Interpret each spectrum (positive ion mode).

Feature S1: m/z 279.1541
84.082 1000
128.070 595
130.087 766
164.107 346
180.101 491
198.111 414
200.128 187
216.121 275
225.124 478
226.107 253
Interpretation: Ion C11H23N2O6+, likely [M+H]+ of C11H22N2O6; structure open. Class: Carboxylic acids and derivatives. Observed at 0.2 min.
Assigned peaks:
m/z 84.082 C5H10N+
m/z 128.070 C6H10NO2+
m/z 130.087 C6H12NO2+
m/z 164.107 C10H14NO+
m/z 180.101 C10H14NO2+ loss of CH9NO4
m/z 198.111 C10H16NO3+ loss of CH7NO3
m/z 200.128 C10H18NO3+ loss of CH5NO3
m/z 216.121 C10H18NO4+ loss of CH5NO2
m/z 225.124 C11H17N2O3+ loss of 3 H2O
m/z 226.107 C11H16NO4+ loss of 2 H2O + NH3
Structure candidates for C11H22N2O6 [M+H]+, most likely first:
NC(CCCCNCC(=O)C(O)C(O)CO)C(=O)O 0.39
NC(CCCCNCC1(O)OCC(O)C1O)C(=O)O 0.30
other 0.31

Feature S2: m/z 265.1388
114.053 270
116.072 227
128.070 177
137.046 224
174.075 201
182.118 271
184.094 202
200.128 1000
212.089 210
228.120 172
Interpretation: Best ion formula, uncertain: C10H21N2O6+. A better scan would help confirm this. Observed at 0.3 min.

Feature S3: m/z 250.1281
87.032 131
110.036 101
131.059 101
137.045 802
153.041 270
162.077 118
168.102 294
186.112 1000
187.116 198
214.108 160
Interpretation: Best ion formula, uncertain: C10H20NO6+. Observed at 0.3 min.
Assigned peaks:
m/z 110.036 C6H6O2+•
m/z 137.045 C4H9O5+
m/z 162.077 C6H12NO4+ loss of C4H8O2
m/z 168.102 C9H14NO2+ loss of CH6O4
m/z 186.112 C9H16NO3+ loss of CH2O2 + H2O
m/z 214.108 C10H16NO4+ loss of 2 H2O
Structure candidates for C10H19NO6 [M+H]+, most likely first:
CC(C)C(NCC(=O)C(O)C(O)CO)C(=O)O 0.41
other 0.59

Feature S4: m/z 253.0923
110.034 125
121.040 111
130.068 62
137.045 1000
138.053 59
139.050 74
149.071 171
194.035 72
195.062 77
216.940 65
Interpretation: Ion C10H13N4O4+, likely [M+H]+ of C10H12N4O4; structure open. Observed at 0.4 min.
Assigned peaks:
m/z 121.040 C6H5N2O+
m/z 137.045 C5H5N4O+
m/z 149.071 C8H9N2O+
Structure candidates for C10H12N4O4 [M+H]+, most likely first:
Deoxyinosine, O=c1[nH]cnc2c1ncn2C1CC(O)C(CO)O1 0.28
O=c1[nH]cnc2c1ncn2C1OC(CO)CC1O 0.04
other 0.68

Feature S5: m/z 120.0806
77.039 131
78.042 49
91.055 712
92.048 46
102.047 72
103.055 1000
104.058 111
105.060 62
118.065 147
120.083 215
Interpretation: The ion is C8H10N+. A better scan would help confirm this. Observed at 0.5 min.

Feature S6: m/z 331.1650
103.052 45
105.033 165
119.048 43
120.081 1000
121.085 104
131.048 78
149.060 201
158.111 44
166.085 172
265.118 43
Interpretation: Best ion formula, uncertain: C18H23N2O4+. A better scan would help confirm this. Observed at 0.5 min.
Assigned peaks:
m/z 105.033 C7H5O+
m/z 119.048 C8H7O+
m/z 120.081 C8H10N+
m/z 131.048 C9H7O+
m/z 149.060 C9H9O2+
m/z 265.118 C13H17N2O4+ loss of C5H6

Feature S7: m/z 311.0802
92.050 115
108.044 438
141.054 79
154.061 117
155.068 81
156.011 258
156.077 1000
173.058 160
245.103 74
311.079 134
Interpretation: Likely Sulfadimethoxine, COc1cc(NS(=O)(=O)c2ccc(N)cc2)nc(OC)n1 (C12H14N4O4S, [M+H]+). Class: Benzene and substituted derivatives. Observed at 3.8 min.
Assigned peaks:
m/z 108.044 C6H6NO+
m/z 141.054 C7H9O3+
m/z 154.061 C6H8N3O2+
m/z 156.011 C6H6NO2S+
m/z 156.077 C6H10N3O2+
m/z 173.058 C9H7N3O+•
m/z 245.103 C12H13N4O2+ loss of H2O2S
m/z 311.079 C12H15N4O4S+ (precursor)
Structure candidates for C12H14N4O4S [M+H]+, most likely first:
Sulfadimethoxine, COc1cc(NS(=O)(=O)c2ccc(N)cc2)nc(OC)n1 0.78
sulphamoprine, COc1cc(OC)nc(NS(=O)(=O)c2ccc(N)cc2)n1 0.09
Sulfadoxine, COc1ncnc(NS(=O)(=O)c2ccc(N)cc2)c1OC 0.05
other 0.08

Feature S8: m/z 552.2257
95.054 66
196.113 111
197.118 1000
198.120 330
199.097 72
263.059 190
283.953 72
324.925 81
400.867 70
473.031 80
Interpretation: Best ion formula, uncertain: C23H38NO14+. A better scan would help confirm this. Observed at 4.1 min.
Assigned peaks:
m/z 197.118 C11H17O3+
m/z 199.097 C10H15O4+
m/z 263.059 C6H15O11+

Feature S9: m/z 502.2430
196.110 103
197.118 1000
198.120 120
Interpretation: Best ion formula, uncertain: C27H36NO8+. A better scan would help confirm this. Observed at 4.1 min.

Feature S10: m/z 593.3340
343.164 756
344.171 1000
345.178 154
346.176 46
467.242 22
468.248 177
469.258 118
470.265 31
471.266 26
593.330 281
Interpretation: Ion C33H45N4O6+, likely [M+H]+ of C33H44N4O6; structure open. Class: Tetrapyrroles and derivatives. Observed at 4.1 min.
Assigned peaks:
m/z 343.164 C19H23N2O4+
m/z 344.171 C19H24N2O4+•
m/z 345.178 C14H25N4O6+
m/z 468.248 C26H34N3O5+
m/z 469.258 C28H37O6+
m/z 593.330 C33H45N4O6+ (precursor)
Structure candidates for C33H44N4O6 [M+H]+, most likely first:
CCC1=C(C)C(=O)NC1CC1=NC(=Cc2[nH]c(CC3NC(=O)C(CC)C3C)c(C)c2CCC(=O)O)C(CCC(=O)O)=C1C (in silico) 0.12
CCC=C(C)C(Cc1[nH]c(C=C2N=C(CC3NC(=O)C(C)=C3CC)C(C)=C2CCC(=O)O)c(CCC(=O)O)c1C)NC=O 0.04
other 0.84

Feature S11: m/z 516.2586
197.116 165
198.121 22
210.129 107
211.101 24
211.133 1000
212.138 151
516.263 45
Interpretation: Best ion formula, uncertain: C28H38NO8+. A better scan would help confirm this. Observed at 4.3 min.
Assigned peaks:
m/z 197.116 C11H17O3+
m/z 211.133 C12H19O3+
m/z 516.263 C28H38NO8+ (precursor)

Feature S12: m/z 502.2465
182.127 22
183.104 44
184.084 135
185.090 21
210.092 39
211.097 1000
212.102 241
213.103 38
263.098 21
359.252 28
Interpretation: Best ion formula, uncertain: C24H40NO8S+. Another ion of the same compound would help confirm this. Observed at 4.9 min.

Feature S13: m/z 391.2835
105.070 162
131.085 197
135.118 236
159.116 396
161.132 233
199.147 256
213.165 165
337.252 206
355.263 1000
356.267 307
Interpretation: Ion C24H39O4+, likely [M+H]+ of C24H38O4; structure open. Class: Steroids and steroid derivatives. Observed at 5.0 min.
Assigned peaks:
m/z 105.070 C8H9+
m/z 131.085 C10H11+
m/z 159.116 C12H15+
m/z 161.132 C12H17+
m/z 199.147 C15H19+
m/z 337.252 C24H33O+ loss of 3 H2O
m/z 355.263 C24H35O2+ loss of 2 H2O
Structure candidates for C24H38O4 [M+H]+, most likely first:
3beta,6beta-Dihydroxychol-4-en-24-oic Acid, CC(CCC(=O)O)C1CCC2C3CC(O)C4=CC(O)CCC4(C)C3CCC12C 0.06
3beta,7beta-Dihydroxychol-5-en-24-oic Acid, CC(CCC(=O)O)C1CCC2C3C(O)C=C4CC(O)CCC4(C)C3CCC12C 0.06
other 0.88

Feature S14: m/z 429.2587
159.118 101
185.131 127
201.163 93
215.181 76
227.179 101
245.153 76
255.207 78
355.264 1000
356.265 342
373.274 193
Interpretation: Best ion formula, uncertain: C24H38NaO5+. A better scan would help confirm this. Observed at 5.2 min.
Assigned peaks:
m/z 201.163 C15H21+
m/z 227.179 C17H23+
m/z 245.153 C16H21O2+
m/z 355.264 C24H35O2+ loss of H3NaO3

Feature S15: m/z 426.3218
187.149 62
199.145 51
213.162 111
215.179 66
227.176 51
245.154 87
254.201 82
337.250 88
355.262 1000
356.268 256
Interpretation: [M+NH4]+ of C24H40O5; probably cholic acid, CC(CCC(=O)O)C1CCC2C3C(O)CC4CC(O)CCC4(C)C3CC(O)C12C or a near isomer. Class: Steroids and steroid derivatives. A better scan would help confirm this. Observed at 5.2 min.
Assigned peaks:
m/z 215.179 C16H23+
m/z 337.250 C24H33O+ loss of H11NO4
m/z 355.262 C24H35O2+ loss of H9NO3
Structure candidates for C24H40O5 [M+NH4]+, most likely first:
cholic acid, CC(CCC(=O)O)C1CCC2C3C(O)CC4CC(O)CCC4(C)C3CC(O)C12C 0.25
1beta,3alpha,7alpha-Trihydroxy-5beta-cholan-24-oic Acid, CC(CCC(=O)O)C1CCC2C3C(O)CC4CC(O)CC(O)C4(C)C3CCC12C 0.08
avicholic acid, CC(CCC(=O)O)C1C(O)CC2C3C(O)CC4CC(O)CCC4(C)C3CCC21C 0.05
CC(CCC(=O)O)C1CC(O)C2C3CCC4CC(O)CCC4(C)C3C(O)CC12C 0.03
other 0.59

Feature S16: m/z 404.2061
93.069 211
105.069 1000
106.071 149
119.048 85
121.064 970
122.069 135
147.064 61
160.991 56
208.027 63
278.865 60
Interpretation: Best ion formula, uncertain: C22H30NO6+. A better scan would help confirm this. Observed at 5.3 min.
Assigned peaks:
m/z 93.069 C7H9+
m/z 105.069 C8H9+
m/z 121.064 C8H9O+

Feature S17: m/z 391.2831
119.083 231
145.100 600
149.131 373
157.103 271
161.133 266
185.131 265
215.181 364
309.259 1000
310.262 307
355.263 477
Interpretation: The ion is C24H39O4+. A better scan would help confirm this. Observed at 5.7 min.

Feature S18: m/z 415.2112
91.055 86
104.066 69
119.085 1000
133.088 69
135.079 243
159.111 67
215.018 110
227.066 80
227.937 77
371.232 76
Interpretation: Ion C24H31O6+, likely [M+H]+ of C24H30O6; structure open. Observed at 5.7 min.
Assigned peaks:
m/z 91.055 C7H7+
m/z 119.085 C9H11+
Structure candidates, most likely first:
CCc1ccc(C2OC3COC(c4ccc(CC)cc4)OC3C(C(O)CO)O2)cc1 as [M+H]+ 0.28
Dimethyldibenzylidene sorbitol, Cc1ccc(C2OC3COC(c4ccc(C)c(C)c4)OC3C(C(O)CO)O2)cc1C as [M+H]+ 0.22
Schizandrin, COc1cc2c(c(OC)c1OC)-c1c(cc(OC)c(OC)c1OC)CC(C)(O)C(C)C2 as [M+H-H2O]+ 0.13
other 0.37

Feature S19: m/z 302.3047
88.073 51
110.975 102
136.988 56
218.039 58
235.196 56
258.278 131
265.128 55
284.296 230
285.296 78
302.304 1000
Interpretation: Ion C18H40NO2+, likely [M+H]+ of C18H39NO2; structure open. Observed at 5.8 min.

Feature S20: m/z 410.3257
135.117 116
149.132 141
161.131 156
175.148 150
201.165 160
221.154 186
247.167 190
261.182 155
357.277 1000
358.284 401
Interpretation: [M+NH4]+ of C24H40O4; probably Deoxycholic acid, CC(CCC(=O)O)C1CCC2C3CCC4CC(O)CCC4(C)C3CC(O)C12C or a near isomer. Class: Steroids and steroid derivatives. Observed at 6.0 min.
Assigned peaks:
m/z 135.117 C10H15+
m/z 149.132 C11H17+
m/z 161.131 C12H17+
m/z 175.148 C13H19+
m/z 221.154 C14H21O2+
m/z 357.277 C24H37O2+ loss of 2 H2O + NH3
m/z 358.284 C24H38O2+•
Structure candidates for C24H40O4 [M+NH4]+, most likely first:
Deoxycholic acid, CC(CCC(=O)O)C1CCC2C3CCC4CC(O)CCC4(C)C3CC(O)C12C 0.40
Hyodeoxycholic acid, CC(CCC(=O)O)C1CCC2C3CC(O)C4CC(O)CCC4(C)C3CCC12C 0.08
ChenoDeoxyCholic acid, CC(CCC(=O)O)C1CCC2C3C(O)CC4CC(O)CCC4(C)C3CCC12C 0.08
CC(CCC(=O)O)C1CCC2C3CCC4CC(O)CCC4(C)C3C(O)CC12C 0.04
11beta,12beta-Dihydroxy-5beta-cholan-24-oic Acid, CC(CCC(=O)O)C1CCC2C3CCC4CCCCC4(C)C3C(O)C(O)C12C 0.04
other 0.36

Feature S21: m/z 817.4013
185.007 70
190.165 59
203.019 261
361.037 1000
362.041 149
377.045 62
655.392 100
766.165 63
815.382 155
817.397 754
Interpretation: Ion C41H62NaO15+, likely [M+Na]+ of C41H62O15; structure open. A better scan would help confirm this. Observed at 6.0 min.
Assigned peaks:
m/z 185.007 C7H5O6+
m/z 203.019 C7H7O7+
m/z 361.037 C11H14NaO12+
m/z 817.397 C41H62NaO15+ (precursor)
Structure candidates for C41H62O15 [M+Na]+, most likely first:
Betavulgaroside IV, CC1(C)CCC2(C(=O)O)CCC3(C)C(=CCC4C5(C)CCC(OC6OC(C(=O)O)C(O)C(OC(OCC(=O)O)C(O)C(=O)O)C6O)C(C)(C)C5CCC43C)C2C1 0.32
other 0.68

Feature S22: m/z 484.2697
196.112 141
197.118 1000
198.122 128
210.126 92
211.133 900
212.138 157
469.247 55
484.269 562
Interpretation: Best ion formula, uncertain: C31H35N2O3+. The selected precursor is its M+1 isotope peak. Observed at 6.1 min.

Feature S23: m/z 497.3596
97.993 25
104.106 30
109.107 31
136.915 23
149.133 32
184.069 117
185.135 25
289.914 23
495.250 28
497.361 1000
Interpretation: By mass alone: 149.133 C11H17+. Formula: undetermined. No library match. Observed at 6.5 min.

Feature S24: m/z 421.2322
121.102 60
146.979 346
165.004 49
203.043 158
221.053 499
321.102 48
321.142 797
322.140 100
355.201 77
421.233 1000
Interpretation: The ion is C18H39NaO7P+. A better scan would help confirm this. Observed at 6.7 min.

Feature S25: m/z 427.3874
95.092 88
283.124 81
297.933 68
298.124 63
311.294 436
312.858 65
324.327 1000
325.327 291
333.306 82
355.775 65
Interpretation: [M+H]+ of C25H50N2O3; a weak lead is carboxymethyl-dimethyl-[3-(octadecanoylamino)propyl]azanium, CCCCCCCCCCCCCCCCCC(=O)NCCC[N+](C)(C)CC(=O)[O-] or something close to it. A better scan would help confirm this. Observed at 7.2 min.
Assigned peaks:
m/z 311.294 C20H39O2+
m/z 324.327 C21H42NO+
Structure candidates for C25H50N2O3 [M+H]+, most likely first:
carboxymethyl-dimethyl-[3-(octadecanoylamino)propyl]azanium, CCCCCCCCCCCCCCCCCC(=O)NCCC[N+](C)(C)CC(=O)[O-] 0.55
CC(C)CCCCCCCCCCCCCCC(=O)NCCC[N+](C)(C)CC(=O)[O-] 0.04
other 0.41

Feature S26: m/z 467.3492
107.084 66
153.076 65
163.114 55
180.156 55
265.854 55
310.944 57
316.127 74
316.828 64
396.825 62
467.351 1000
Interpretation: Best ion formula, uncertain: C29H48NaO3+. Another ion of the same compound would help confirm this. Observed at 7.3 min.

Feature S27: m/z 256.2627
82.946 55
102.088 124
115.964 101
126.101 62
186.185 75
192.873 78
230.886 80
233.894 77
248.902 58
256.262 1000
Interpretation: Best ion formula, uncertain: C16H34NO+. A better scan would help confirm this. Observed at 7.7 min.

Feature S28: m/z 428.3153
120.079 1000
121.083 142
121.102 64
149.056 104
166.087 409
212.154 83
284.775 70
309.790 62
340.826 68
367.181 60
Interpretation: The ion is C27H42NO3+. A better scan would help confirm this. Observed at 7.9 min.

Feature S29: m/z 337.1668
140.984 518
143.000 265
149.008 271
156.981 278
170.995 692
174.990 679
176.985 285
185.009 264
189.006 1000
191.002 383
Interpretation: Reads as metal adduct ion. Observed at 7.9 min.

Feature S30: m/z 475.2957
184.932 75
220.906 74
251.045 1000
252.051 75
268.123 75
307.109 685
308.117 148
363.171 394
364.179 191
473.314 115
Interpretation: Ion C28H44O4P+, likely [M+H]+ of C28H43O4P; structure open. Class: Organic phosphoric acids and derivatives. Observed at 8.0 min.
Assigned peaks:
m/z 251.045 C12H12O4P+
m/z 307.109 C16H20O4P+
m/z 308.117 C16H21O4P+•
m/z 363.171 C20H28O4P+
m/z 364.179 C20H29O4P+•
Structure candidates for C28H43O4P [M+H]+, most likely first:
bis(2,4-ditert-butylphenyl) hydrogen phosphate, CC(C)(C)c1ccc(OP(=O)(O)Oc2ccc(C(C)(C)C)cc2C(C)(C)C)c(C(C)(C)C)c1 0.30
bis(2,6-ditert-butylphenyl) hydrogen phosphate, CC(C)(C)c1cccc(C(C)(C)C)c1OP(=O)(O)Oc1c(C(C)(C)C)cccc1C(C)(C)C 0.07
CC(C)(C)CC(C)(C)c1ccc(OP(=O)(O)Oc2ccc(C(C)(C)CC(C)(C)C)cc2)cc1 0.04
bis(3,5-ditert-butylphenyl) hydrogen phosphate, CC(C)(C)c1cc(OP(=O)(O)Oc2cc(C(C)(C)C)cc(C(C)(C)C)c2)cc(C(C)(C)C)c1 0.03
other 0.56

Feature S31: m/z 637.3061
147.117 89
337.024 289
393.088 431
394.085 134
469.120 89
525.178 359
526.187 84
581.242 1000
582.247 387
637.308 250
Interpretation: Best ion formula, uncertain: C33H51O8P2+. Observed at 8.1 min.
Assigned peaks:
m/z 147.117 C11H15+
m/z 525.178 C25H35O8P2+
m/z 581.242 C29H43O8P2+ loss of C4H8
m/z 637.308 C33H51O8P2+ (precursor)
Structure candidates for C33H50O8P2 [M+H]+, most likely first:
CC(C)(C)c1ccc(OP2(=O)OCC3(CO2)COP(=O)(Oc2ccc(C(C)(C)C)cc2C(C)(C)C)OC3)c(C(C)(C)C)c1 0.47
other 0.53

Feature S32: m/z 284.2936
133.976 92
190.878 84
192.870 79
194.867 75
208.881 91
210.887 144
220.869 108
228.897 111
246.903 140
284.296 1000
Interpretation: Best ion formula, uncertain: C18H38NO+. Observed at 8.4 min.

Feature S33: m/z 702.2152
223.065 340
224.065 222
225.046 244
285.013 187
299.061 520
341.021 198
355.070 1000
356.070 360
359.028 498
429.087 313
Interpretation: Reads as siloxane background ion. Observed at 9.3 min.

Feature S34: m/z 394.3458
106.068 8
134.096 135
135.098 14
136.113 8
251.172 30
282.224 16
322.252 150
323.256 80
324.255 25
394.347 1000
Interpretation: [M+H]+ of C28H43N; probably DODPA, CC(C)(C)CC(C)(C)c1ccc(Nc2ccc(C(C)(C)CC(C)(C)C)cc2)cc1 or a near isomer. Class: Benzene and substituted derivatives. A better scan would help confirm this. Observed at 9.7 min.
Assigned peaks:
m/z 134.096 C9H12N+
m/z 136.113 C9H14N+
m/z 322.252 C23H32N+ loss of C5H12
m/z 394.347 C28H44N+ (precursor)
Structure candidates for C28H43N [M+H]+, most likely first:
DODPA, CC(C)(C)CC(C)(C)c1ccc(Nc2ccc(C(C)(C)CC(C)(C)C)cc2)cc1 0.43
CCCCCC(C)(C)c1ccc(Nc2ccc(C(C)(C)CCCCC)cc2)cc1 0.09
other 0.48

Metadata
Organism: Mus musculus
Mass spectrometer: impact
Sample: method: C18 RP-UHPLC, Bruker Maxis Impact, positive ESI; extract: methanol-water (1:1); health: colorectal cancer; material: caecum tissue
Dataset: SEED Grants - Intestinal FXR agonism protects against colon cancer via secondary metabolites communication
